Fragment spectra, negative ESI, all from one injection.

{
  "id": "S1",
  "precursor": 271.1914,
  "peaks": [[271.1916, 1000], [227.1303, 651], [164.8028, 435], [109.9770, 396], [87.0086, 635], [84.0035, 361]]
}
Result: Composition C15H27O4-; not identified further. A better scan would help confirm this. The spectrum may be mixed. tR 697 s. Collision energy 30.

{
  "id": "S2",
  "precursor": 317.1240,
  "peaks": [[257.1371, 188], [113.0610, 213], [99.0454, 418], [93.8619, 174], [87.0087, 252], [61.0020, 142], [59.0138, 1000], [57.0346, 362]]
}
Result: Ion formula probably C14H21O8-. The spectrum may be mixed. tR 697 s. Collision energy 30.
Assigned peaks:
57.0346 C3H5O-
59.0138 C2H3O2-
87.0087 C3H3O3-
99.0454 C5H7O2-
113.0610 C6H9O2-

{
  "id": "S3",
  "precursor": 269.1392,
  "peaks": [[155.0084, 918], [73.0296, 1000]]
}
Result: Ion formula probably C14H21O5-. A better scan would help confirm this. The spectrum may be mixed. tR 697 s. Collision energy 30.
Assigned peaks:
73.0296 C3H5O2-

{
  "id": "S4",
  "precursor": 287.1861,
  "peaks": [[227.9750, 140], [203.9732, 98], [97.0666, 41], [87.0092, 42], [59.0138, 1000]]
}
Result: Ion formula probably C15H27O5-. This ion alone may not settle the call. The spectrum may be mixed. tR 697 s. Collision energy 30.
Assigned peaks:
59.0138 C2H3O2-
87.0092 C3H3O3-
97.0666 C6H9O-

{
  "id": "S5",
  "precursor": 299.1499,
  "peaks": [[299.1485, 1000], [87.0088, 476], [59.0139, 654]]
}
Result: Ion formula probably C15H23O6-. The spectrum may be mixed. tR 698 s. Collision energy 30.
Assigned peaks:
59.0139 C2H3O2-
87.0088 C3H3O3-
299.1485 C15H23O6- precursor

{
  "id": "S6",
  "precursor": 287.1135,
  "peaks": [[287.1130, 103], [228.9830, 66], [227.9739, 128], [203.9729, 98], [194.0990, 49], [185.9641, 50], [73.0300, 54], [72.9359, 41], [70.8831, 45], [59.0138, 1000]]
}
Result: Ion formula probably C13H19O7-. A better scan would help confirm this. The spectrum may be mixed. tR 698 s. Collision energy 30.
Assigned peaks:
59.0138 C2H3O2-
73.0300 C3H5O2-
287.1130 C13H19O7- precursor

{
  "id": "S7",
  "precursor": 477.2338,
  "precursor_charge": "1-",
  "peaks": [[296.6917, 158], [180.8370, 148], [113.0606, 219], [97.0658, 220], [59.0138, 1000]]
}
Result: Ion formula probably C22H37O11-. The spectrum may be mixed. tR 698 s. Collision energy 30.
Assigned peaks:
59.0138 C2H3O2-
97.0658 C6H9O-
113.0606 C6H9O2-

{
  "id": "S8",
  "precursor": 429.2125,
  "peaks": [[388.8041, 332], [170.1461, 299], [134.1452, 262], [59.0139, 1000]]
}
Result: Composition C21H33O9-; not identified further. A better scan would help confirm this. The spectrum may be mixed. tR 698 s. Collision energy 30.
Assigned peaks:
59.0139 C2H3O2-

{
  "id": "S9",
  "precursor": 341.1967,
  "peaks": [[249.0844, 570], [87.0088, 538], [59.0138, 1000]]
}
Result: Ion formula probably C18H29O6-. The spectrum may be mixed. tR 698 s. Collision energy 30.
Assigned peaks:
59.0138 C2H3O2-
87.0088 C3H3O3-

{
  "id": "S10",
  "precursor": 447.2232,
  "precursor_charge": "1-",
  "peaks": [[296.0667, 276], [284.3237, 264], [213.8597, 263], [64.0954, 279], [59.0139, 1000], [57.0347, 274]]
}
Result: Ion formula probably C21H35O10-. The spectrum may be mixed. tR 698 s. Collision energy 30.
Assigned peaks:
57.0347 C3H5O-
59.0139 C2H3O2-

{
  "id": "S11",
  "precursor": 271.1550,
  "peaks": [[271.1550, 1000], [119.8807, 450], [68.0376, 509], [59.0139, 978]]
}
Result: Composition C14H23O5-; not identified further. A better scan would help confirm this. The spectrum may be mixed. tR 698 s. Collision energy 30.
Assigned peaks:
59.0139 C2H3O2-
271.1550 C14H23O5- precursor

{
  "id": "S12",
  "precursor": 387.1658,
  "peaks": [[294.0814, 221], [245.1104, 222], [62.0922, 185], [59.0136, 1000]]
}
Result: Ion formula probably C18H27O9-. The spectrum may be mixed. tR 698 s. Collision energy 30.
Assigned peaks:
59.0136 C2H3O2-

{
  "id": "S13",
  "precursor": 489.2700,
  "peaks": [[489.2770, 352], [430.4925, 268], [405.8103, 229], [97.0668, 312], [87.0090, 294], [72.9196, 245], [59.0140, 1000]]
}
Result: Composition C24H41O10-; not identified further. A better scan would help confirm this. The spectrum may be mixed. tR 698 s. Collision energy 30.
Assigned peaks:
59.0140 C2H3O2-
87.0090 C3H3O3-
97.0668 C6H9O-

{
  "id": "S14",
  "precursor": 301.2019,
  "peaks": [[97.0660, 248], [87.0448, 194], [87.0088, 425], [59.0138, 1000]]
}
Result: Ion formula probably C16H29O5-. The spectrum may be mixed. tR 699 s. Collision energy 30.
Assigned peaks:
59.0138 C2H3O2-
87.0088 C3H3O3-
87.0448 C4H7O2-
97.0660 C6H9O-

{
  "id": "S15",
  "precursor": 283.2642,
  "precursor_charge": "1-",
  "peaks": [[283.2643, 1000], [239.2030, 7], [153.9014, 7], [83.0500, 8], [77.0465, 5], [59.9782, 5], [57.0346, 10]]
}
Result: Composition C18H35O2-; not identified further. A better scan would help confirm this. tR 699 s. Collision energy 30.

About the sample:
MS platform: Thermo Orbitrap ID-X Tribrid
Study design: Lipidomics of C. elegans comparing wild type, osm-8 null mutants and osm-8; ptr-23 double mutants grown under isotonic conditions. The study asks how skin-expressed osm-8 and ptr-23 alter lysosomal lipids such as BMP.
Method: negative mode lipidomics, C18
Run type: pooled QC
Run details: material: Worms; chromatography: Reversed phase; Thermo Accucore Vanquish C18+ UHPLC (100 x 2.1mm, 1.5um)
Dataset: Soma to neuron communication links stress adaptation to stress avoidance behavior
